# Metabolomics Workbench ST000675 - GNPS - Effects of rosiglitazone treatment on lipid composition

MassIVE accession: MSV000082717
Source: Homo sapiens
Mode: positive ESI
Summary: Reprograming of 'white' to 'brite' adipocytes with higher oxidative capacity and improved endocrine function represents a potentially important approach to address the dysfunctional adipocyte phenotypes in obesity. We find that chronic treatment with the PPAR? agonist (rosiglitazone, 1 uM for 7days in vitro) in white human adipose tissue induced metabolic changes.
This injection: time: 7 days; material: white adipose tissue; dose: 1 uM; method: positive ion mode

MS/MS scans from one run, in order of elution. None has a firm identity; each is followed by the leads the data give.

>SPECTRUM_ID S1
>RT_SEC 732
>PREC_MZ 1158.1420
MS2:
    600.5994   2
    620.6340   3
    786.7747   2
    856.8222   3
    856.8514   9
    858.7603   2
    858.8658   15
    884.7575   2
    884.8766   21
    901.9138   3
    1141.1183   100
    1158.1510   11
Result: Ion formula probably C75H149N2O5+. Confidence 0.51.
Candidates for C75H145NO5 [M+NH4]+, with the chance of each: CCCCCCCCCCCCCCCCCCCCCCCCCC(O)C(CO)NC(=O)CCCCCCCCCCCCCC=CCC=CCCCCCCCCCCCOC(=O)CCCCCCCCCCCCCCCC 7% | CCCCCCCCCCCCCCCCCCCCCC(O)C(CO)NC(=O)CCCCCCCCCCCCCCCCCCCC=CCC=CCCCCCCCCCCCOC(=O)CCCCCCCCCCCCCC 4% | CCCCCCCCCCCCCCCCCCCCC(O)C(CO)NC(=O)CCCCCCCCCCCCCCCCCCCC=CCC=CCCCCCCCCCCCOC(=O)CCCCCCCCCCCCCCC 3% | not listed 86%
Peaks: 1158.1510: C75H149N2O5+ precursor | 1141.1183: C75H146NO5+ loss of NH3 | 884.8766: C59H114NO3+ | 858.8658: C57H112NO3+ | 856.8514: C57H110NO3+

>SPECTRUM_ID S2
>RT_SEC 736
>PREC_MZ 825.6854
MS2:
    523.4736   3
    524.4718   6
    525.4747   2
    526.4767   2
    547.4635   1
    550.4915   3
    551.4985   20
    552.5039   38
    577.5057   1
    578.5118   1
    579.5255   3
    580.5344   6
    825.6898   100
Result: Ion formula probably C53H93O6+. A better scan would help confirm this.

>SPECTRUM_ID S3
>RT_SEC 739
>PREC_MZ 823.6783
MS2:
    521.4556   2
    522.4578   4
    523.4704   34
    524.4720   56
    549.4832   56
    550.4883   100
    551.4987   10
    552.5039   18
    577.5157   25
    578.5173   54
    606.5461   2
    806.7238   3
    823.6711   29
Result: Ion formula probably C51H92NaO6+. The call may need more than this one scan. Confidence 0.54.

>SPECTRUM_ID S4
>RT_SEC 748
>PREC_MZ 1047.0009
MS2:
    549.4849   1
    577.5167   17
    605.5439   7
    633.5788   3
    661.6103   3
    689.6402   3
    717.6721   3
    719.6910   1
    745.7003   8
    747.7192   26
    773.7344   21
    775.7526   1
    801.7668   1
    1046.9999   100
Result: Likely formula C67H128O6 ([M+NH4]+, ion C67H132NO6+). Confidence 0.81.
Peaks: 1046.9999: C67H132NO6+ precursor | 801.7668: C53H101O4+ | 775.7526: C51H99O4+ | 773.7344: C51H97O4+ | 747.7192: C49H95O4+ | 745.7003: C49H93O4+ | 717.6721: C47H89O4+ | 689.6402: C45H85O4+ | 661.6103: C43H81O4+ | 633.5788: C41H77O4+ | 577.5167: C37H69O4+

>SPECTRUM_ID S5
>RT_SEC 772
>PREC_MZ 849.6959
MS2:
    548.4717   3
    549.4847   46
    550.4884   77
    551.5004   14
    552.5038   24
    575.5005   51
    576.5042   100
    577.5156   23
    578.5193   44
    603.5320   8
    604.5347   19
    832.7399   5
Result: Ion formula probably C53H94NaO6+. The call may need more than this one scan. Confidence 0.51.

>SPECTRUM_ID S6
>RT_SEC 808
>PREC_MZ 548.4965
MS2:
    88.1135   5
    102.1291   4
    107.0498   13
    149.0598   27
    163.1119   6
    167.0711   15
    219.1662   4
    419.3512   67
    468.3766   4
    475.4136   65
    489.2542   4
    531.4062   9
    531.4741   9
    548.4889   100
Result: Losses from the precursor: NH3 to 531.4741. Small ions: 102.1291 C6H16N+. Ranked ion formulas (unconfirmed): C35H66NO3+ (score 0.27, explains 74%). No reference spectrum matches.

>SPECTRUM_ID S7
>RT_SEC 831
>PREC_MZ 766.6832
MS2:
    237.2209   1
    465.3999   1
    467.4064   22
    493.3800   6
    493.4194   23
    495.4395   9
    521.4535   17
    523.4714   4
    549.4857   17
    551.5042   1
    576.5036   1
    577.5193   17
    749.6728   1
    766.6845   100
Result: Composition C47H92NO6+; not identified further. Class: Glycerolipids. Confidence 1.00.
Peaks: 766.6845: C47H92NO6+ precursor | 577.5193: C37H69O4+ | 551.5042: C35H67O4+ | 549.4857: C35H65O4+ | 523.4714: C33H63O4+ | 521.4535: C33H61O4+ | 495.4395: C31H59O4+ | 467.4064: C29H55O4+

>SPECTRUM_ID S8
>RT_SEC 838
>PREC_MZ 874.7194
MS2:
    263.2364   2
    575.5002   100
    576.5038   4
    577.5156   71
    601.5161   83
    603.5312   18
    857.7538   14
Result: Formula: undetermined. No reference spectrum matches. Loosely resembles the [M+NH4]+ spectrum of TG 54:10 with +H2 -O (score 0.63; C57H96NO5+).

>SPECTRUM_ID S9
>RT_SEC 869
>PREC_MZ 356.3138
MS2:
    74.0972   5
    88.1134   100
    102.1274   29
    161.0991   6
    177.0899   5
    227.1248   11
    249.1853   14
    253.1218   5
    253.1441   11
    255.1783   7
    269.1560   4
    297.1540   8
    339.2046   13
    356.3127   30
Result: Ranked ion formulas (unconfirmed): C21H42NO3+ (score 0.52, explains 37%). Top candidate: [M+H]+ of C21H41NO3. Assuming C21H42NO3+: main product ions: 102.1274 C6H16N+, 88.1134 C5H14N+, 74.0972 C4H12N+. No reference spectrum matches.

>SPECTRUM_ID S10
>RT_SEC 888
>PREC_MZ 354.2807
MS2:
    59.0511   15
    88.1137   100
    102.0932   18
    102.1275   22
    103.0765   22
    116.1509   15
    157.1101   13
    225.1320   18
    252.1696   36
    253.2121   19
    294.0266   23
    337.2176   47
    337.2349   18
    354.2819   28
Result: Small ions: 103.0765 C5H11O2+, 102.1275 C6H16N+. Formula: undetermined. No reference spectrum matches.

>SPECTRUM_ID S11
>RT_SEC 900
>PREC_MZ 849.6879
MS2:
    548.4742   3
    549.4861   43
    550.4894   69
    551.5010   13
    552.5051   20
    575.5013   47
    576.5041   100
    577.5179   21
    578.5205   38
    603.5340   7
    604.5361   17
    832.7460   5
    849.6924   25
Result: Ion formula probably C53H94NaO6+.

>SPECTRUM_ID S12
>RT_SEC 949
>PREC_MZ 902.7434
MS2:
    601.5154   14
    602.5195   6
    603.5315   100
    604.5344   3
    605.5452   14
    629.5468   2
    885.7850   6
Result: Likely formula C55H96O8 ([M+NH4]+, ion C55H100NO8+). Confidence 0.88.
Peaks: 605.5452: C39H73O4+ | 603.5315: C39H71O4+ | 601.5154: C39H69O4+

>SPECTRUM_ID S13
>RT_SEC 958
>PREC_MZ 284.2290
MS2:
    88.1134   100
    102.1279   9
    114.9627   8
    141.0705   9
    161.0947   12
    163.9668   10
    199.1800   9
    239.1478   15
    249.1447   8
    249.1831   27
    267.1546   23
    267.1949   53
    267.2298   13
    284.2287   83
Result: Small ions: 102.1279 C6H16N+. Formula: undetermined. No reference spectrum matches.

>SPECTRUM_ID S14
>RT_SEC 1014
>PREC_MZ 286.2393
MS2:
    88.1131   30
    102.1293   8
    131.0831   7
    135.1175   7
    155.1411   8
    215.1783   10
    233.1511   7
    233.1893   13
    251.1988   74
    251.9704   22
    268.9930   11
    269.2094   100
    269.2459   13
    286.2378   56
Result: Ion formula probably C16H32NO3+. Confidence 0.79.
Peaks: 286.2378: C16H32NO3+ precursor | 269.2094: C16H29O3+ loss of NH3 | 251.1988: C16H27O2+ loss of H2O + NH3 | 233.1893: C16H25O+ loss of 2 H2O + NH3 | 215.1783: C16H23+ loss of H9NO3 | 135.1175: C10H15+ | 88.1131: C5H14N+

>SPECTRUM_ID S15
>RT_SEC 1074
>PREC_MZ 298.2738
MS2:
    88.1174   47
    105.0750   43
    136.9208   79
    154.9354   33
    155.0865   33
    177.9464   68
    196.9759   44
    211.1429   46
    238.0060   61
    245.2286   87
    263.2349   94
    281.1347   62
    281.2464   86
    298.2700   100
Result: Formula: undetermined. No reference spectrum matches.

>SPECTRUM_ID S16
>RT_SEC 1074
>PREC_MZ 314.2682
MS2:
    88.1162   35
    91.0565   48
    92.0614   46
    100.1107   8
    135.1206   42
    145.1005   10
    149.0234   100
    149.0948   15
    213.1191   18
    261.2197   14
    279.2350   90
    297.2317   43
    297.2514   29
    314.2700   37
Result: Ion formula probably C18H36NO3+.

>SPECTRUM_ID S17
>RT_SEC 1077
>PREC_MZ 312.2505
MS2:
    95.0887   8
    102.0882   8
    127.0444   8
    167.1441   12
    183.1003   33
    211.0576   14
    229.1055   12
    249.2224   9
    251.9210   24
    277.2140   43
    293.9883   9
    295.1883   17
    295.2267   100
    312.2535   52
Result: Ion formula probably C18H34NO3+. Confidence 0.84.
Candidates for C18H30O3 [M+NH4]+, with the chance of each: 8-(5-hexylfuran-2-yl)octanoic acid, CCCCCCc1ccc(CCCCCCCC(=O)O)o1 25% | 5-pentyl-2-furannonanoic acid, CCCCCc1ccc(CCCCCCCCC(=O)O)o1 5% | not listed 70%
Peaks: 312.2535: C18H34NO3+ precursor | 295.2267: C18H31O3+ loss of NH3 | 277.2140: C18H29O2+ loss of H2O + NH3 | 249.2224: C17H29O+ loss of CH5NO2 | 183.1003: C10H15O3+ | 167.1441: C11H19O+

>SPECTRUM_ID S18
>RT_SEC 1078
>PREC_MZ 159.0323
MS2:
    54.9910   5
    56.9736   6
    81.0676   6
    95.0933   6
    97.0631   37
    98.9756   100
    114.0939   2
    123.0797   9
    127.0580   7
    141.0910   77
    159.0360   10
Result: Likely inorganic or metal-containing ion. A better scan would help confirm this. Confidence 0.66.

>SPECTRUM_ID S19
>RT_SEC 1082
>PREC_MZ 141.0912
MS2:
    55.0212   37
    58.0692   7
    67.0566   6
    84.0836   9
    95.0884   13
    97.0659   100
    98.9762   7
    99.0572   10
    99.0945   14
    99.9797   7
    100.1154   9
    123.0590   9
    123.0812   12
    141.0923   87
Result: Composition C8H13O2+; not identified further. A better scan would help confirm this. Confidence 0.95.
Peaks: 141.0923: C8H13O2+ precursor | 123.0812: C8H11O+ loss of H2O | 97.0659: C6H9O+ loss of C2H4O

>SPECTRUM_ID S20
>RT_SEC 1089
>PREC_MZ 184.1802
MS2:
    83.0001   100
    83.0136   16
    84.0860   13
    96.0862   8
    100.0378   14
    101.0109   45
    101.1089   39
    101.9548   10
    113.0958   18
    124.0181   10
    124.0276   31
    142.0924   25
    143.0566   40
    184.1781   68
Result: Formula: undetermined. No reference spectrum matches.

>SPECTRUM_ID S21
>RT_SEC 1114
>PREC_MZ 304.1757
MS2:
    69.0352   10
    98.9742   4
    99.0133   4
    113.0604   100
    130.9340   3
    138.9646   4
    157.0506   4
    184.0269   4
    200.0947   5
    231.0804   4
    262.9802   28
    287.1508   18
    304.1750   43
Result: [M+NH4]+ of C14H22O6; a weak lead is C=C(C)C(=O)OCCOCCOCCOC(=O)C(=C)C or something close to it. Confidence 0.52.
Candidates for C14H22O6 [M+NH4]+, with the chance of each: C=C(C)C(=O)OCCOCCOCCOC(=O)C(=C)C 41% | not listed 59%
Peaks: 304.1750: C14H26NO6+ precursor | 287.1508: C14H23O6+ loss of NH3 | 157.0506: C7H9O4+ | 113.0604: C6H9O2+

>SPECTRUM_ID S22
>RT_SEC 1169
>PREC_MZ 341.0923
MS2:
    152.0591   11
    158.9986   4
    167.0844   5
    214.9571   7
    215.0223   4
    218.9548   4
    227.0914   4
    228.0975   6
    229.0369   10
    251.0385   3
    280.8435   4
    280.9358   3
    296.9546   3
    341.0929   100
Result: Likely formula C19H17O4P ([M+H]+, ion C19H18O4P+).
